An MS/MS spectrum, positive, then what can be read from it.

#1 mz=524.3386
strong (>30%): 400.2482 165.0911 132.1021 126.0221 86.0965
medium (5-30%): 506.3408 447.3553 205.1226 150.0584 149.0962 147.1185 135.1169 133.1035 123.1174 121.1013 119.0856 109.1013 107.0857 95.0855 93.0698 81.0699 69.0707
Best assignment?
Tentative composition C29H50NO5S+. This scan alone may not settle the call. Retention 298 s.
Peak assignments: m/z 69.0707 C5H9+; m/z 81.0699 C6H9+; m/z 86.0965 C5H12N+; m/z 93.0698 C7H9+; m/z 95.0855 C7H11+; m/z 107.0857 C8H11+; m/z 109.1013 C8H13+; m/z 119.0856 C9H11+; m/z 121.1013 C9H13+; m/z 123.1174 C9H15+; m/z 126.0221 C2H8NO3S+; m/z 132.1021 C6H14NO2+; m/z 135.1169 C10H15+; m/z 149.0962 C10H13O+; m/z 150.0584 C5H12NO2S+; m/z 165.0911 C10H13O2+; m/z 205.1226 C13H17O2+

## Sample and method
Source: Mus musculus
MS platform: Q-Exactive
Preparation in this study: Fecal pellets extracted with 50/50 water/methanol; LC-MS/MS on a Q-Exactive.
Sample: time: collection 5; material: feces; genotype: LDLR knockout; treatment: intermittent hypoxia (IHH); extract: 50/50 water/methanol; cage: 2; dose: 8 weeks; setting: In chamber; medium: high-fat diet; latitude and longitude as deposited: 32.84 N, 117.26 W
Data set: Mouse Fecal Metabolites
